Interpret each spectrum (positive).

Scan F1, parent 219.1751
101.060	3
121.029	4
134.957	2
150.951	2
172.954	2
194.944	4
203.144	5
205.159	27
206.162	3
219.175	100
Tentative composition C15H23O+. RT = 22 s.
Peaks:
- 203.144 = C14H19O+ loss of CH4
- 205.159 = C14H21O+ loss of CH2
- 219.175 = C15H23O+ (precursor)

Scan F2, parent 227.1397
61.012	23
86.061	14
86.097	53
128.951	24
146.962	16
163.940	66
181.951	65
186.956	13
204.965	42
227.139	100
Ion C11H19N2O3+, likely [M+H]+ of C11H18N2O3; structure open. Much of the strong signal is not assigned to this ion. RT = 22 s

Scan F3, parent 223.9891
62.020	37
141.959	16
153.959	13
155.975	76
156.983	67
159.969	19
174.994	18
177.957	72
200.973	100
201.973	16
Likely inorganic or metal-containing ion. RT = 23 s

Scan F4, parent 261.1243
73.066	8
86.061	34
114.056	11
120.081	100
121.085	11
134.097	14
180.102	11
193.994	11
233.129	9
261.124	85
[M+H]+ of C14H16N2O3; a weak lead is cyclo(Phe-4-Hyp), O=C1C(Cc2ccccc2)N=C(O)C2CC(O)CN12 or something close to it. Class: Carboxylic acids and derivatives. RT = 23 s.
Peaks:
- 73.066 = C4H9O+ loss of C10H8N2O2
- 86.061 = C4H8NO+ loss of C10H9NO2
- 114.056 = C5H8NO2+ loss of C9H9NO
- 120.081 = C8H10N+ loss of C6H7NO3
- 134.097 = C9H12N+ loss of C5H5NO3
- 180.102 = C10H14NO2+ loss of C4H3NO
- 233.129 = C13H17N2O2+ loss of CO
- 261.124 = C14H17N2O3+ (precursor)
Ranked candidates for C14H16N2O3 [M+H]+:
- cyclo(Phe-4-Hyp), O=C1C(Cc2ccccc2)N=C(O)C2CC(O)CN12, p=17%
- cyclo(-L-Phe-D-6-Hyp), O=C1C(Cc2ccccc2)N=C(O)C2(O)CCCN12, p=7%
- none of these, p=76%

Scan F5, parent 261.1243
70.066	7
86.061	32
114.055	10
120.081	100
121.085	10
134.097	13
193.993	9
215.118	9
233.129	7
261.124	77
[M+H]+ of C14H16N2O3; a weak lead is cyclo(Phe-4-Hyp), O=C1C(Cc2ccccc2)N=C(O)C2CC(O)CN12 or something close to it. Class: Carboxylic acids and derivatives. RT = 33 s.
Peaks:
- 70.066 = C4H8N+ loss of C10H9NO3
- 86.061 = C4H8NO+ loss of C10H9NO2
- 114.055 = C5H8NO2+ loss of C9H9NO
- 120.081 = C8H10N+ loss of C6H7NO3
- 134.097 = C9H12N+ loss of C5H5NO3
- 215.118 = C13H15N2O+ loss of CH2O2
- 233.129 = C13H17N2O2+ loss of CO
- 261.124 = C14H17N2O3+ (precursor)
Ranked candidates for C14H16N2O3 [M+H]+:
- cyclo(Phe-4-Hyp), O=C1C(Cc2ccccc2)N=C(O)C2CC(O)CN12, p=18%
- cyclo(-L-Phe-D-6-Hyp), O=C1C(Cc2ccccc2)N=C(O)C2(O)CCCN12, p=7%
- none of these, p=75%

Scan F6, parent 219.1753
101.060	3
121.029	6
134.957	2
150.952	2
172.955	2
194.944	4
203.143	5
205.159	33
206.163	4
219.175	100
Tentative composition C15H23O+. RT = 43 s.
Peaks:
- 203.143 = C14H19O+ loss of CH4
- 205.159 = C14H21O+ loss of CH2
- 219.175 = C15H23O+ (precursor)

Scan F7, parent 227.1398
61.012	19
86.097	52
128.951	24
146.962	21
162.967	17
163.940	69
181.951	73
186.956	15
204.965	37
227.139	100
Tentative composition C11H19N2O3+. This spectrum alone may not be enough to confirm it. Much of the strong signal is not assigned to this ion. RT = 44 s

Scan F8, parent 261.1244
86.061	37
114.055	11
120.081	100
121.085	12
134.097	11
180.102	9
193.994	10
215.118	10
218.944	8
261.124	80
[M+H]+ of C14H16N2O3; a weak lead is cyclo(Phe-4-Hyp), O=C1C(Cc2ccccc2)N=C(O)C2CC(O)CN12 or something close to it. Class: Carboxylic acids and derivatives. RT = 44 s.
Peaks:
- 86.061 = C4H8NO+ loss of C10H9NO2
- 114.055 = C5H8NO2+ loss of C9H9NO
- 120.081 = C8H10N+ loss of C6H7NO3
- 134.097 = C9H12N+ loss of C5H5NO3
- 180.102 = C10H14NO2+ loss of C4H3NO
- 215.118 = C13H15N2O+ loss of CH2O2
- 261.124 = C14H17N2O3+ (precursor)
Ranked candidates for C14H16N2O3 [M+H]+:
- cyclo(Phe-4-Hyp), O=C1C(Cc2ccccc2)N=C(O)C2CC(O)CN12, p=17%
- cyclo(-L-Phe-D-6-Hyp), O=C1C(Cc2ccccc2)N=C(O)C2(O)CCCN12, p=7%
- none of these, p=76%

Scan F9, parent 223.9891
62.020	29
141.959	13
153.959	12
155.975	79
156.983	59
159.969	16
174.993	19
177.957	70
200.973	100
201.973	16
Likely inorganic or metal-containing ion. RT = 44 s

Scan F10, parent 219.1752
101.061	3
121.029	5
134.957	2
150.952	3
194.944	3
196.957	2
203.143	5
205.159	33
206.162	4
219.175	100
Tentative composition C15H23O+. RT = 53 s.
Peaks:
- 203.143 = C14H19O+ loss of CH4
- 205.159 = C14H21O+ loss of CH2
- 219.175 = C15H23O+ (precursor)

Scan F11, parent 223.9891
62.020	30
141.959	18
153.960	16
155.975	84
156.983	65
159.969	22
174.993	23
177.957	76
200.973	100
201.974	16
Likely inorganic or metal-containing ion. RT = 55 s

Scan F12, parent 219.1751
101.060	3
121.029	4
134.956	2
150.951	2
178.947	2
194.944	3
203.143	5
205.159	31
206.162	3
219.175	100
Tentative composition C15H23O+. RT = 64 s.
Peaks:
- 203.143 = C14H19O+ loss of CH4
- 205.159 = C14H21O+ loss of CH2
- 219.175 = C15H23O+ (precursor)

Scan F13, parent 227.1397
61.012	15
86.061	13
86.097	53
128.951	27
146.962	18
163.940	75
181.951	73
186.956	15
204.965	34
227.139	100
Tentative composition C11H19N2O3+. This spectrum alone may not be enough to confirm it. Much of the strong signal is not assigned to this ion. RT = 65 s

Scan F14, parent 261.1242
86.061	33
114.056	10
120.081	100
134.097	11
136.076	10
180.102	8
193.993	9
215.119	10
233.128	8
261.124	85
[M+H]+ of C14H16N2O3; a weak lead is cyclo(Phe-4-Hyp), O=C1C(Cc2ccccc2)N=C(O)C2CC(O)CN12 or something close to it. Class: Carboxylic acids and derivatives. RT = 65 s.
Peaks:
- 86.061 = C4H8NO+ loss of C10H9NO2
- 114.056 = C5H8NO2+ loss of C9H9NO
- 120.081 = C8H10N+ loss of C6H7NO3
- 134.097 = C9H12N+ loss of C5H5NO3
- 136.076 = C8H10NO+ loss of C6H7NO2
- 180.102 = C10H14NO2+ loss of C4H3NO
- 215.119 = C13H15N2O+ loss of CH2O2
- 233.128 = C13H17N2O2+ loss of CO
- 261.124 = C14H17N2O3+ (precursor)
Ranked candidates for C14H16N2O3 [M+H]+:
- cyclo(Phe-4-Hyp), O=C1C(Cc2ccccc2)N=C(O)C2CC(O)CN12, p=17%
- cyclo(-L-Phe-D-6-Hyp), O=C1C(Cc2ccccc2)N=C(O)C2(O)CCCN12, p=7%
- none of these, p=76%

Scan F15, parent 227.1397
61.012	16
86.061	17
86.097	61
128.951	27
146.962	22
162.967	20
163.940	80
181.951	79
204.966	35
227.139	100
Tentative composition C11H19N2O3+. This spectrum alone may not be enough to confirm it. Much of the strong signal is not assigned to this ion. RT = 75 s

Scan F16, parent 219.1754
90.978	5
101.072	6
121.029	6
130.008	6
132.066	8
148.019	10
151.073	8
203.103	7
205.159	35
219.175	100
Tentative composition C15H23O+. RT = 85 s

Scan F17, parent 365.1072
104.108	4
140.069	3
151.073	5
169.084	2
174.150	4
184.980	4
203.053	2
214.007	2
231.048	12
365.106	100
Tentative composition C12H22NaO11+. A better scan would help confirm this. RT = 85 s

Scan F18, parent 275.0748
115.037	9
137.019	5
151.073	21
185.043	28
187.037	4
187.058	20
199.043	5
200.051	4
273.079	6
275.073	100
Tentative composition C9H16NaO8+. A better scan would help confirm this. RT = 87 s.
Peaks:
- 115.037 = C3H8NaO3+ loss of C6H8O5
- 151.073 = C7H12NaO2+ loss of C2H4O6
- 185.043 = C6H10NaO5+ loss of C3H6O3
- 187.058 = C6H12NaO5+ loss of C3H4O3
- 275.073 = C9H16NaO8+ (precursor)

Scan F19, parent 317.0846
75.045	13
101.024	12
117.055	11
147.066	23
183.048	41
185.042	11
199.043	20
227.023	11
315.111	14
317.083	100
Precursor loses C5H8O4 to 185.042. Fragments with one fitting formula: 117.055 C5H9O3+, 101.024 C4H5O3+, 75.045 C3H7O2+. No formula scored well. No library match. RT = 87 s

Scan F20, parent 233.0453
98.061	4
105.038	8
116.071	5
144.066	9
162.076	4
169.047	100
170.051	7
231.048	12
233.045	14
Fragments with one fitting formula: 144.066 C6H10NO3+, 116.071 C5H10NO2+. No formula scored well. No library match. RT = 94 s

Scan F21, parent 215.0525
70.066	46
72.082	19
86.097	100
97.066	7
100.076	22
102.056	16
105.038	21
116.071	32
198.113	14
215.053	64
Ranked ion formulas (unconfirmed): C5H15N2O3S2+ (73% of fragment height). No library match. RT = 97 s

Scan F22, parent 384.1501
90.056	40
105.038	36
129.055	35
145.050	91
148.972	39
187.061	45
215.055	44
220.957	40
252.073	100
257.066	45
Tentative composition C14H26NO11+. RT = 98 s.
Peaks:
- 129.055 = C6H9O3+
- 145.050 = C6H9O4+
- 148.972 = C3HO7+
- 187.061 = C8H11O5+ loss of C6H15NO6
- 252.073 = C8H14NO8+ loss of C6H12O3
- 257.066 = C11H13O7+ loss of C3H13NO4

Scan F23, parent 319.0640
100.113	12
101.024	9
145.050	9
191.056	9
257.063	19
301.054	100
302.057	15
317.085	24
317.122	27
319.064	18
Precursor loses H2O to 301.054. Fragments with one fitting formula: 101.024 C4H5O3+, 100.113 C6H14N+. No formula scored well. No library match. RT = 98 s

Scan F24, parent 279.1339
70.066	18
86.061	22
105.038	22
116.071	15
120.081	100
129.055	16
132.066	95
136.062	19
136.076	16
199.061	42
[M+H]+ of C14H18N2O4; a weak lead is NC(Cc1ccccc1)C(=O)N1CC(O)CC1C(=O)O or something close to it. Class: Carboxylic acids and derivatives. RT = 99 s.
Peaks:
- 70.066 = C4H8N+
- 86.061 = C4H8NO+ loss of C10H11NO3
- 116.071 = C5H10NO2+ loss of C9H9NO2
- 120.081 = C8H10N+ loss of C6H9NO4
- 129.055 = C6H9O3+ loss of C8H10N2O
- 132.066 = C5H10NO3+ loss of C9H9NO
- 136.076 = C8H10NO+ loss of C6H9NO3
Ranked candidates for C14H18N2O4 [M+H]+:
- NC(Cc1ccccc1)C(=O)N1CC(O)CC1C(=O)O, p=56%
- NC(Cc1ccccc1)C(=O)OC1CCNC1C(=O)O, p=5%
- none of these, p=39%

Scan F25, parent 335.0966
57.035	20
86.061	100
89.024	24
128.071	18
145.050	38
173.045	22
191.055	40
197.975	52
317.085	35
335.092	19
Tentative composition C11H20NaO10+. A better scan would help confirm this. Much of the strong signal is not assigned to this ion. RT = 99 s

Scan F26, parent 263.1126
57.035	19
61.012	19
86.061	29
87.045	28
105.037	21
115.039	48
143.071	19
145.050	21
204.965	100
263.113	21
Fragments with one fitting formula: 115.039 C5H7O3+, 87.045 C4H7O2+, 86.061 C4H8NO+, 57.035 C3H5O+. No formula scored well. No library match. RT = 101 s

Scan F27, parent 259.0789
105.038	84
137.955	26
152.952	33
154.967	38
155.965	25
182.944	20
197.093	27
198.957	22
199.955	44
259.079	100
No formula scored well. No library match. RT = 101 s

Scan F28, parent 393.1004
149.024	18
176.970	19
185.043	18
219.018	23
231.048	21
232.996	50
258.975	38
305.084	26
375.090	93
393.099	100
Precursor loses C6H10O5 to 231.048. No formula scored well. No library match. RT = 101 s

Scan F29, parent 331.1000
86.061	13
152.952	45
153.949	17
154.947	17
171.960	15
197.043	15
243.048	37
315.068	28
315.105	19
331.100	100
Reads as iron adduct ion (FeC12H25N3O2S+). RT = 101 s

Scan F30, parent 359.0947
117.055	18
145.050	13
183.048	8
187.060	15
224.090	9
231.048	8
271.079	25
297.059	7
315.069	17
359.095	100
Fragments with one fitting formula: 117.055 C5H9O3+. No formula scored well. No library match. RT = 101 s

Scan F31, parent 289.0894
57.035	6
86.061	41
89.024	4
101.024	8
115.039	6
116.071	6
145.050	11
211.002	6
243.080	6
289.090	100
Tentative composition C10H18NaO8+. A better scan would help confirm this. RT = 102 s

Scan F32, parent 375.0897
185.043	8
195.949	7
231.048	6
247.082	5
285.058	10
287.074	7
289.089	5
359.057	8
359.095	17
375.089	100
Ion C13H20NaO11+, likely [M+Na]+ of C13H20O11; structure open. This ion alone may not settle the call. RT = 102 s.
Peaks:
- 185.043 = C6H10NaO5+ loss of C7H10O6
- 195.949 = C3O10+•
- 231.048 = C7H12NaO7+ loss of C6H8O4
- 247.082 = C10H15O7+ loss of C3H5NaO4
- 285.058 = C10H14NaO8+ loss of C3H6O3
- 287.074 = C10H16NaO8+ loss of C3H4O3
- 289.089 = C10H18NaO8+ loss of C3H2O3
- 375.089 = C13H20NaO11+ (precursor)

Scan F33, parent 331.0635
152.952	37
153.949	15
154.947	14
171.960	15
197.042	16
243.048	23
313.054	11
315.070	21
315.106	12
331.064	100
Tentative composition C11H16NaO10+. This ion alone may not settle the call. RT = 102 s

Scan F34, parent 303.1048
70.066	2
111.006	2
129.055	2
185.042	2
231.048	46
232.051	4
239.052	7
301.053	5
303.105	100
Ion C11H20NaO8+, likely [M+Na]+ of C11H20O8; structure open. RT = 102 s.
Peaks:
- 129.055 = C6H9O3+ loss of C5H11NaO5
- 231.048 = C7H12NaO7+ loss of C4H8O
- 303.105 = C11H20NaO8+ (precursor)

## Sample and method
Species: Fusarium fujikuroi
Acquired on: Q Exactive
Material: culture extract
Medium: high-nitrogen ICI medium (60 mM NH4NO3)
Treatment: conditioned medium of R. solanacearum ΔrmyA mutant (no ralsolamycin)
Project: Fusarium
Repository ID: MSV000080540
